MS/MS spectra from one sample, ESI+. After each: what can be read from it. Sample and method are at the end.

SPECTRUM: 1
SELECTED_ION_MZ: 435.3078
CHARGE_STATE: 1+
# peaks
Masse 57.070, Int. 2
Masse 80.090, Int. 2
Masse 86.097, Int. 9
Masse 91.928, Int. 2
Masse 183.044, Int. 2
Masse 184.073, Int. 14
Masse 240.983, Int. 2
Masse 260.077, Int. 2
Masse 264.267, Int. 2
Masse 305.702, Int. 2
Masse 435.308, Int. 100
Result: Low-mass fragments fit 86.097 C5H12N+, 57.070 C4H9+. Formula: undetermined. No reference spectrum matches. Eluted at 8.0 min.

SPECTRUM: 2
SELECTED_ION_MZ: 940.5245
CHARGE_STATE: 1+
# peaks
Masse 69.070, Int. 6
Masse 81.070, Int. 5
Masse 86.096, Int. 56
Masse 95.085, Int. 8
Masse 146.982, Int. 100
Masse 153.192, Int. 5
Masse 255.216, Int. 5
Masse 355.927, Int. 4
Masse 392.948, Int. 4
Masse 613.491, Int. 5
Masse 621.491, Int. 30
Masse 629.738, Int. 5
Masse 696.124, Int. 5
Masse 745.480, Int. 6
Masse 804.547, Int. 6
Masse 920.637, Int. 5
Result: Low-mass fragments fit 95.085 C7H11+, 86.096 C5H12N+, 81.070 C6H9+, 69.070 C5H9+. Often a marker: 86.096 (leucine or isoleucine immonium); isomers are possible. Formula: undetermined. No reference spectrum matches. Eluted at 7.8 min.

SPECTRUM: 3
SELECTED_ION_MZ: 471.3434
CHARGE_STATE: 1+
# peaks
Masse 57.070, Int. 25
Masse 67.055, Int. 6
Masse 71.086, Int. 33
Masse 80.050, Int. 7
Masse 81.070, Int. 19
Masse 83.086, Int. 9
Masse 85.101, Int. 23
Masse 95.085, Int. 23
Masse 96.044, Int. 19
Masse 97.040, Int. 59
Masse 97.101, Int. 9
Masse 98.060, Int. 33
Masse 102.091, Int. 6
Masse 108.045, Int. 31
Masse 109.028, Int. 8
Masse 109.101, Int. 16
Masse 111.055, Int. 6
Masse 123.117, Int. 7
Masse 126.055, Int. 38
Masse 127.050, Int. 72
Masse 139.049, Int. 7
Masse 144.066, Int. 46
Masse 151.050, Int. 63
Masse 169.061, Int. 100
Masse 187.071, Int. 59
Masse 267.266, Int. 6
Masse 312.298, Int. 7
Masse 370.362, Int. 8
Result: Low-mass fragments fit 169.061 C7H9N2O3+, 144.066 C6H10NO3+, 127.050 C5H7N2O2+, 126.055 C6H8NO2+, 123.117 C9H15+, 111.055 C5H7N2O+, 109.101 C8H13+, 109.028 C6H5O2+, 108.045 C6H6NO+, 102.091 C5H12NO+, 98.060 C5H8NO+, 97.101 C7H13+, 97.040 C4H5N2O+, 96.044 C5H6NO+, 95.085 C7H11+, 85.101 C6H13+, 83.086 C6H11+, 81.070 C6H9+, 80.050 C5H6N+, 71.086 C5H11+, 67.055 C5H7+, 57.070 C4H9+. Formula: undetermined. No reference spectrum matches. Eluted at 7.8 min.

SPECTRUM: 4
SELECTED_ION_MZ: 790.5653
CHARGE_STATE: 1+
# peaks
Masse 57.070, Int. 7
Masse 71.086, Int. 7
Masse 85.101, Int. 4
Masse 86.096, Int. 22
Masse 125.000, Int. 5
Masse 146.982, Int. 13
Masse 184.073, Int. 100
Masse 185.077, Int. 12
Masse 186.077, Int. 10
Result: Low-mass fragments fit 86.096 C5H12N+, 71.086 C5H11+, 57.070 C4H9+. Formula: undetermined. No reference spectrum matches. Eluted at 7.7 min.

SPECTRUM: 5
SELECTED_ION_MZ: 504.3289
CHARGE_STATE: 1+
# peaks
Masse 62.982, Int. 1
Masse 69.034, Int. 1 (C4H5O+)
Masse 91.929, Int. 1
Masse 127.050, Int. 1
Masse 202.107, Int. 3 (C9H16NO4+)
Masse 224.089, Int. 12 (C9H15NNaO4+)
Masse 387.286, Int. 1 (C23H40NaO3+ (C4H7NO3 lost))
Masse 433.295, Int. 1 (C26H41O5+ (CH6NNaO lost))
Masse 461.017, Int. 1
Masse 504.329, Int. 100 (C27H47NNaO6+ (precursor))
Result: Ion C27H47NNaO6+, likely [M+Na]+ of C27H47NO6; structure open. Eluted at 7.7 min.

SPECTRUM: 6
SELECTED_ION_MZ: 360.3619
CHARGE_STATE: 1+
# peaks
Masse 58.066, Int. 22 (C3H8N+)
Masse 91.054, Int. 51 (C7H7+)
Masse 91.930, Int. 4
Masse 163.075, Int. 8
Masse 174.091, Int. 2
Masse 174.182, Int. 2
Masse 184.073, Int. 3
Masse 184.889, Int. 3
Masse 195.053, Int. 2
Masse 268.300, Int. 26 (C18H38N+ (C7H8 lost))
Masse 269.305, Int. 3
Masse 329.142, Int. 2
Masse 340.863, Int. 2
Masse 360.362, Int. 100 (C25H46N+ (precursor))
Result: Cetalkonium, CCCCCCCCCCCCCCCC[N+](C)(C)Cc1ccccc1 or a close isomer (C25H46N, [M]+). Likely class: Benzene and substituted derivatives. This scan alone may not settle the call. Eluted at 7.7 min.
Chance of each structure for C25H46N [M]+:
Cetalkonium, CCCCCCCCCCCCCCCC[N+](C)(C)Cc1ccccc1 91%
not listed 9%

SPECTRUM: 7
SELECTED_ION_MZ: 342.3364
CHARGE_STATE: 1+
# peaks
Masse 283.263, Int. 100 (C18H35O2+ (C3H9N lost))
Masse 284.266, Int. 11
Masse 342.337, Int. 30 (C21H44NO2+ (precursor))
Result: Tentatively hexadecanoylcholine, CCCCCCCCCCCCCCCC(=O)OCC[N+](C)(C)C or a related isomer (C21H44NO2, [M]+). Likely class: Organonitrogen compounds. Eluted at 7.7 min.
Chance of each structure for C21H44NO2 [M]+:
hexadecanoylcholine, CCCCCCCCCCCCCCCC(=O)OCC[N+](C)(C)C 67%
not listed 33%

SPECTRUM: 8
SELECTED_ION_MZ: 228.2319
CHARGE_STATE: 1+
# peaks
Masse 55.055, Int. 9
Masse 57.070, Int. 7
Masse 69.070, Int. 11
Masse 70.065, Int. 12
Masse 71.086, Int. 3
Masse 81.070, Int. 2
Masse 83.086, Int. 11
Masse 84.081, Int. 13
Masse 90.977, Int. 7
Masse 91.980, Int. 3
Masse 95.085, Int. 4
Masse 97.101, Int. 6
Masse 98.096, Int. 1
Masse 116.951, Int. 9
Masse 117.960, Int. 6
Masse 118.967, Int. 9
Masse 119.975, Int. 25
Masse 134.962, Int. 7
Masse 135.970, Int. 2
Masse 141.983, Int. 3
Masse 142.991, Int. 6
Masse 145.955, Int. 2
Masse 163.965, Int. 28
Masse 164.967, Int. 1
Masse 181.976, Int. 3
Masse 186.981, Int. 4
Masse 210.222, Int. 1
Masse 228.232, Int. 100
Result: Best ion formula, uncertain: C14H30NO+. This scan alone may not settle the call. Eluted at 7.9 min.

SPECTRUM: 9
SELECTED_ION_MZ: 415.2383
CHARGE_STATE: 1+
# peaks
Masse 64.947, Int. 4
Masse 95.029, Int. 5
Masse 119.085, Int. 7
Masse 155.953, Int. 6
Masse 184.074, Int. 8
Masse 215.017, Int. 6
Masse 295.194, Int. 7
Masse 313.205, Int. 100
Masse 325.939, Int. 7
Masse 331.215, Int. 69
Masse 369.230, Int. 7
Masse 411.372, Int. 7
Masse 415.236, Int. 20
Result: Low-mass fragments fit 119.085 C9H11+. Formula candidates: C24H32FN2O3+ (score 0.23, explains 71%). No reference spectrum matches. Eluted at 7.8 min.

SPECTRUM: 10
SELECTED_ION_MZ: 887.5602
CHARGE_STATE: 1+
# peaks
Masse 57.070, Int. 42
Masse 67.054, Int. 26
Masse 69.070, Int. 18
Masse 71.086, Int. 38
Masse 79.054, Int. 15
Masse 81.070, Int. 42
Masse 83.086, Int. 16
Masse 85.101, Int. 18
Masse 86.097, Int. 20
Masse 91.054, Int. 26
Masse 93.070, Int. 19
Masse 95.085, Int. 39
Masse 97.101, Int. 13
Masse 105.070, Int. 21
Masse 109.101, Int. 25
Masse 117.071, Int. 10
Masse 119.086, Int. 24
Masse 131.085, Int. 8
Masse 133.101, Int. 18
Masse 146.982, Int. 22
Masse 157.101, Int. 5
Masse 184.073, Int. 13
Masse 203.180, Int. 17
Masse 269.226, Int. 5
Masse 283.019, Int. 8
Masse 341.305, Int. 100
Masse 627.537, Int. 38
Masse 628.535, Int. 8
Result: Low-mass fragments fit 157.101 C12H13+, 133.101 C10H13+, 131.085 C10H11+, 119.086 C9H11+, 109.101 C8H13+, 105.070 C8H9+, 97.101 C7H13+, 95.085 C7H11+, 93.070 C7H9+, 91.054 C7H7+, 86.097 C5H12N+, 85.101 C6H13+, 83.086 C6H11+, 81.070 C6H9+, 79.054 C6H7+, 71.086 C5H11+, 69.070 C5H9+, 67.054 C5H7+, 57.070 C4H9+. Often a marker: 91.054 (benzyl or tropylium); isomers are possible. Formula: undetermined. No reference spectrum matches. Eluted at 7.9 min.

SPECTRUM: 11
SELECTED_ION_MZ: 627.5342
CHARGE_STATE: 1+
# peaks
Masse 55.055, Int. 13 (C4H7+)
Masse 57.070, Int. 58 (C4H9+)
Masse 67.055, Int. 48 (C5H7+)
Masse 69.070, Int. 25 (C5H9+)
Masse 71.086, Int. 55 (C5H11+)
Masse 79.054, Int. 25 (C6H7+)
Masse 81.070, Int. 50 (C6H9+)
Masse 83.086, Int. 21 (C6H11+)
Masse 85.101, Int. 36 (C6H13+)
Masse 86.097, Int. 7
Masse 91.054, Int. 54 (C7H7+)
Masse 93.070, Int. 21 (C7H9+)
Masse 95.086, Int. 59 (C7H11+)
Masse 97.101, Int. 18 (C7H13+)
Masse 104.107, Int. 40
Masse 105.070, Int. 35 (C8H9+)
Masse 109.101, Int. 29 (C8H13+)
Masse 111.117, Int. 9 (C8H15+)
Masse 117.070, Int. 9 (C9H9+)
Masse 119.085, Int. 38 (C9H11+)
Masse 123.117, Int. 21 (C9H15+)
Masse 131.085, Int. 11 (C10H11+)
Masse 133.101, Int. 22 (C10H13+)
Masse 147.117, Int. 8 (C11H15+)
Masse 203.180, Int. 8 (C15H23+)
Masse 341.305, Int. 100 (C21H41O3+)
Masse 341.341, Int. 9 (C22H45O2+)
Masse 627.531, Int. 38 (C41H71O4+ (precursor))
Result: Best ion formula, uncertain: C41H71O4+. Eluted at 7.9 min.

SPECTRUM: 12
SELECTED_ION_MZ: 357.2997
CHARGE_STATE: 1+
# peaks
Masse 55.055, Int. 21 (C4H7+)
Masse 57.070, Int. 11 (C4H9+)
Masse 67.055, Int. 21 (C5H7+)
Masse 69.070, Int. 39 (C5H9+)
Masse 71.086, Int. 6 (C5H11+)
Masse 72.081, Int. 100
Masse 79.054, Int. 6 (C6H7+)
Masse 81.070, Int. 31 (C6H9+)
Masse 83.086, Int. 30 (C6H11+)
Masse 85.101, Int. 8 (C6H13+)
Masse 93.070, Int. 10 (C7H9+)
Masse 95.085, Int. 44 (C7H11+)
Masse 97.101, Int. 20 (C7H13+)
Masse 107.086, Int. 17 (C8H11+)
Masse 109.101, Int. 29 (C8H13+)
Masse 118.086, Int. 76
Masse 121.101, Int. 44 (C9H13+)
Masse 123.117, Int. 9 (C9H15+)
Masse 135.117, Int. 34 (C10H15+)
Masse 149.132, Int. 19 (C11H17+)
Masse 184.073, Int. 21
Masse 247.241, Int. 33
Masse 264.268, Int. 6
Masse 265.253, Int. 29 (C18H33O+ (C3H8O3 lost))
Masse 297.278, Int. 9 (C19H37O2+ (C2H4O2 lost))
Masse 298.281, Int. 7
Masse 313.891, Int. 6
Masse 339.290, Int. 27 (C21H39O3+ (H2O lost))
Result: The ion is C21H41O4+. Likely class: Glycerolipids. Eluted at 8.0 min.

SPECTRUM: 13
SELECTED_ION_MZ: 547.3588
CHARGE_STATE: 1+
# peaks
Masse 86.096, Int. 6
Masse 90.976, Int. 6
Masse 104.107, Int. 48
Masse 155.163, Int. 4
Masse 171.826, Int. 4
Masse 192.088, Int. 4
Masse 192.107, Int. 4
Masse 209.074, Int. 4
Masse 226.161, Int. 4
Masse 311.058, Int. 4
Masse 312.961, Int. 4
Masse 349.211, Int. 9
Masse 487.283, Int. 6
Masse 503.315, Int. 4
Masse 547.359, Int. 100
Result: A weak lead: PC O-18:0, C26H54NO7P, [M+Na]+. What was isolated is the M+1 isotope of that ion. Eluted at 7.9 min.

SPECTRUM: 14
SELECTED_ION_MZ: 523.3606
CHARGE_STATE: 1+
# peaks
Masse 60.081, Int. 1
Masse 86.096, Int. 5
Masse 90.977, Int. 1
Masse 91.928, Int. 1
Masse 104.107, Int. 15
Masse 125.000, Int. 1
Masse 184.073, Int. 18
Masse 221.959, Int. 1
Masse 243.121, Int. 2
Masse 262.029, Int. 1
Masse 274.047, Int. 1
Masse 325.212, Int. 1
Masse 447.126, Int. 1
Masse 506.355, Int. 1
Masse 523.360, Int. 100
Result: Low-mass fragments fit 104.107 C5H14NO+, 86.096 C5H12N+. Often a marker: 104.107 (choline); isomers are possible. Formula: undetermined. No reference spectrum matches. Eluted at 7.9 min.

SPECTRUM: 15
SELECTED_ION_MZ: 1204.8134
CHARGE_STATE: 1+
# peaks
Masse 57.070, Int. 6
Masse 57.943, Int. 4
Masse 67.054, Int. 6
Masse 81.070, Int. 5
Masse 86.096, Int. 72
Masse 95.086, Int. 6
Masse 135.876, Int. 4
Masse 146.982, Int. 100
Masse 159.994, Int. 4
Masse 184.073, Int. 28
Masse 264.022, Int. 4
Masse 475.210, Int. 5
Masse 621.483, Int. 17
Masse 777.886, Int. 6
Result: Low-mass fragments fit 95.086 C7H11+, 86.096 C5H12N+, 81.070 C6H9+, 67.054 C5H7+, 57.070 C4H9+. Formula: undetermined. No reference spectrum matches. Eluted at 8.0 min.

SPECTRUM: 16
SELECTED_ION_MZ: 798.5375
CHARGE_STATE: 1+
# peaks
Masse 86.096, Int. 27 (C5H12N+)
Masse 125.000, Int. 5
Masse 146.982, Int. 14 (C2H5NaO4P+)
Masse 162.956, Int. 11
Masse 184.073, Int. 100
Masse 185.077, Int. 11
Result: Best ion formula, uncertain: C45H78NNaO7P+. Another ion of the same compound would help confirm this. Eluted at 7.9 min.

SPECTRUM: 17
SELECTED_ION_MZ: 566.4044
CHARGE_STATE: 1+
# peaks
Masse 55.055, Int. 8 (C4H7+)
Masse 67.055, Int. 35 (C5H7+)
Masse 79.054, Int. 45 (C6H7+)
Masse 81.070, Int. 37 (C6H9+)
Masse 89.060, Int. 76
Masse 91.054, Int. 44 (C7H7+)
Masse 93.070, Int. 33 (C7H9+)
Masse 95.086, Int. 26 (C7H11+)
Masse 99.044, Int. 18 (C5H7O2+)
Masse 105.069, Int. 28 (C8H9+)
Masse 107.085, Int. 27 (C8H11+)
Masse 109.101, Int. 17 (C8H13+)
Masse 117.070, Int. 20 (C9H9+)
Masse 119.086, Int. 31 (C9H11+)
Masse 121.102, Int. 17 (C9H13+)
Masse 129.070, Int. 14 (C10H9+)
Masse 131.085, Int. 34 (C10H11+)
Masse 133.086, Int. 48
Masse 133.101, Int. 24 (C10H13+)
Masse 143.086, Int. 17 (C11H11+)
Masse 145.101, Int. 18 (C11H13+)
Masse 147.117, Int. 8 (C11H15+)
Masse 157.102, Int. 18 (C12H13+)
Masse 159.117, Int. 8 (C12H15+)
Masse 171.117, Int. 16 (C13H15+)
Masse 185.133, Int. 14 (C14H17+)
Masse 355.263, Int. 100
Masse 373.213, Int. 21
Result: Ion C32H56NO7+, likely [M+NH4]+ of C32H52O7; structure open. Eluted at 7.8 min.

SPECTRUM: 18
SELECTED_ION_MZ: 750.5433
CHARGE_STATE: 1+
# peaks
Masse 57.070, Int. 10 (C4H9+)
Masse 67.054, Int. 13 (C5H7+)
Masse 71.086, Int. 4 (C5H11+)
Masse 81.070, Int. 5 (C6H9+)
Masse 85.101, Int. 6 (C6H13+)
Masse 86.096, Int. 14 (C5H12N+)
Masse 91.054, Int. 6 (C7H7+)
Masse 93.070, Int. 5 (C7H9+)
Masse 102.091, Int. 4 (C5H12NO+)
Masse 105.070, Int. 4 (C8H9+)
Masse 184.073, Int. 100 (C5H15NO4P+)
Masse 185.077, Int. 6
Masse 186.078, Int. 5
Masse 368.355, Int. 5
Masse 387.288, Int. 5 (C25H39O3+)
Result: Ion C43H77NO7P+, likely [M+H]+ of C43H76NO7P; structure open. Likely class: Glycerophospholipids. Eluted at 7.8 min.

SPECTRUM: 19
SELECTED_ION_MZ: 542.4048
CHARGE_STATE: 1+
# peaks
Masse 67.055, Int. 28 (C5H7+)
Masse 69.070, Int. 9 (C5H9+)
Masse 79.054, Int. 28 (C6H7+)
Masse 81.070, Int. 38 (C6H9+)
Masse 89.060, Int. 51
Masse 91.054, Int. 40 (C7H7+)
Masse 93.070, Int. 33 (C7H9+)
Masse 95.086, Int. 24 (C7H11+)
Masse 99.044, Int. 46 (C5H7O2+)
Masse 104.107, Int. 18
Masse 105.070, Int. 23 (C8H9+)
Masse 107.085, Int. 24 (C8H11+)
Masse 117.070, Int. 22 (C9H9+)
Masse 119.085, Int. 63 (C9H11+)
Masse 121.101, Int. 21 (C9H13+)
Masse 131.085, Int. 23 (C10H11+)
Masse 133.086, Int. 30
Masse 133.101, Int. 25 (C10H13+)
Masse 145.101, Int. 22 (C11H13+)
Masse 147.117, Int. 9 (C11H15+)
Masse 157.101, Int. 23 (C12H13+)
Masse 171.117, Int. 17 (C13H15+)
Masse 185.133, Int. 20 (C14H17+)
Masse 189.164, Int. 9 (C14H21+)
Masse 203.180, Int. 40 (C15H23+)
Masse 269.226, Int. 47 (C20H29+)
Masse 287.237, Int. 17 (C20H31O+)
Masse 331.263, Int. 100
Result: Ion C30H56NO7+, likely [M+NH4]+ of C30H52O7; structure open. Likely class: Fatty Acyls. Eluted at 7.8 min.
